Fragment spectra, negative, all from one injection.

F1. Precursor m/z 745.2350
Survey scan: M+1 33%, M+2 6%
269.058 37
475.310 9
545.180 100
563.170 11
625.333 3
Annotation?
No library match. Tentative formulas, best first: C28H47N2O17P2- (82% of fragment height). Observed at 55.7 min. CE 35.

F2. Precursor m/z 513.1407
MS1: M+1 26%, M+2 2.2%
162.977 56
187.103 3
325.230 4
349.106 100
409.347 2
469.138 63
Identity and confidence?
Ion formula C26H25O11-; adduct and structure open. This scan alone may not settle the call. Much of the strong signal is not assigned to this ion. Observed at 55.7 min. CE 35.

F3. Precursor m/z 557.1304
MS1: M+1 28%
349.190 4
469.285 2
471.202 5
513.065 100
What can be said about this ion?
Best ion formula, uncertain: C27H25O13-. This scan alone may not settle the call. Observed at 55.7 min. CE 35.

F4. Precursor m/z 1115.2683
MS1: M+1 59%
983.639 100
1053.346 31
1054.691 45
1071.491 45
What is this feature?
Best ion formula, uncertain: C54H51O26-. Another ion of the same compound would help confirm this. Much of the strong signal is not assigned to this ion. Observed at 55.8 min. CE 35.

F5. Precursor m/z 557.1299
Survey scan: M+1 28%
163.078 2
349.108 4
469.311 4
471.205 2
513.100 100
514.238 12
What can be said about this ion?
Best ion formula, uncertain: C27H25O13-. This scan alone may not settle the call. Observed at 55.7 min. CE 35.

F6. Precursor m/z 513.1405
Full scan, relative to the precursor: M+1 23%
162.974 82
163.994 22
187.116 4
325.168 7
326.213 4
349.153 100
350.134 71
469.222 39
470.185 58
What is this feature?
Ion formula C26H25O11-; adduct and structure open. This scan alone may not settle the call. Much of the strong signal is not assigned to this ion. Observed at 55.8 min. CE 35.

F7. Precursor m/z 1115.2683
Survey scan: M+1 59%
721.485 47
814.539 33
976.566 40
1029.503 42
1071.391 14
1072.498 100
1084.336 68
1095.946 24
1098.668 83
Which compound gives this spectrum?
Best ion formula, uncertain: C54H51O26-. Another ion of the same compound would help confirm this. Much of the strong signal is not assigned to this ion. Observed at 55.8 min. CE 35.

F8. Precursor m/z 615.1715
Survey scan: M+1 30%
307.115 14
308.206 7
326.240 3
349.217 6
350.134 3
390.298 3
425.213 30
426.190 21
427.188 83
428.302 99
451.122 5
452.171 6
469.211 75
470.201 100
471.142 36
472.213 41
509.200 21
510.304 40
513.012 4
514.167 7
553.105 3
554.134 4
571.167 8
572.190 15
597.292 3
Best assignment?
Ion formula C30H31O14-; adduct and structure open. This scan alone may not settle the call. Much of the strong signal is not assigned to this ion. Observed at 55.6 min. CE 35.

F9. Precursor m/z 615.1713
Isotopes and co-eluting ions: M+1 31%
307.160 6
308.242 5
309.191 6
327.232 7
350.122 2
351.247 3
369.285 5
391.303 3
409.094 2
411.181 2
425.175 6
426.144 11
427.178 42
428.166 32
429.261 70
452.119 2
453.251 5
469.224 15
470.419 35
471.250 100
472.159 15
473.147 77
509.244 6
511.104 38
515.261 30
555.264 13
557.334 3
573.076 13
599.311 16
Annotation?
Ion formula C30H31O14-; adduct and structure open. This scan alone may not settle the call. Much of the strong signal is not assigned to this ion. Observed at 55.7 min. CE 35.

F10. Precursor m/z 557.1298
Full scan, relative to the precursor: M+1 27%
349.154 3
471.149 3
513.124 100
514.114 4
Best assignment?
Best ion formula, uncertain: C27H25O13-. This scan alone may not settle the call. Much of the strong signal is not assigned to this ion. Observed at 55.8 min. CE 35.

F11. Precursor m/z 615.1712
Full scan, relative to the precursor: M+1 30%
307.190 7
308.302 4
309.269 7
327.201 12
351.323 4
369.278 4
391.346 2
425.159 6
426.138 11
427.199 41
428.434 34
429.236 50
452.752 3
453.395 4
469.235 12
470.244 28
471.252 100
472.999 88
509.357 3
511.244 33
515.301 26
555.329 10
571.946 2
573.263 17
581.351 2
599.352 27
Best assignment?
Ion formula C30H31O14-; adduct and structure open. This scan alone may not settle the call. Much of the strong signal is not assigned to this ion. Observed at 55.7 min. CE 35.

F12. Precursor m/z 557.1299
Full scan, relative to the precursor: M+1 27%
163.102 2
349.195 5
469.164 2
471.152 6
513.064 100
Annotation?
Best ion formula, uncertain: C27H25O13-. This scan alone may not settle the call. Observed at 55.7 min. CE 35.

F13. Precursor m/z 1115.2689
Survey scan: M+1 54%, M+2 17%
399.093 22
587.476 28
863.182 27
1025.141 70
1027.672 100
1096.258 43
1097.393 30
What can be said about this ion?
Best ion formula, uncertain: C54H51O26-. Another ion of the same compound would help confirm this. Much of the strong signal is not assigned to this ion. Observed at 55.8 min. CE 35.

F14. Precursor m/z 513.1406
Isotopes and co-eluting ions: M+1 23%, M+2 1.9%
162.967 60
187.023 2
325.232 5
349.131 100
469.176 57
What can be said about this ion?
Ion formula C26H25O11-; adduct and structure open. This scan alone may not settle the call. Much of the strong signal is not assigned to this ion. Observed at 55.8 min. CE 35.

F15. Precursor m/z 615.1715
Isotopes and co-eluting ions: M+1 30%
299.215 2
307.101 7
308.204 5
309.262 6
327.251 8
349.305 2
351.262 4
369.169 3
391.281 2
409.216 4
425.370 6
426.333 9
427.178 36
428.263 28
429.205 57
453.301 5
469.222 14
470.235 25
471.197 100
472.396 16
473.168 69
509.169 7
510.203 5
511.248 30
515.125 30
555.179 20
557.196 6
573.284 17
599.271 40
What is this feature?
Ion formula C30H31O14-; adduct and structure open. This scan alone may not settle the call. Much of the strong signal is not assigned to this ion. Observed at 55.7 min. CE 35.

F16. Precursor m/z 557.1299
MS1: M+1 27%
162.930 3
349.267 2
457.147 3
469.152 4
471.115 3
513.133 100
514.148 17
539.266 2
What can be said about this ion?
Best ion formula, uncertain: C27H25O13-. This scan alone may not settle the call. Observed at 55.7 min. CE 35.

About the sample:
Listed for the study as a whole: Petroselinum crispum, blank sample
Instrument: LTQ-FT (Thermo Fisher Scientific)
Sample metadata: treatment: greenhouse grown, 34S labeled; organism: Petroselinum crispum; cultivar: Paramount; tissue: shoot
Dataset: LC-MS analysis of parsley
Repository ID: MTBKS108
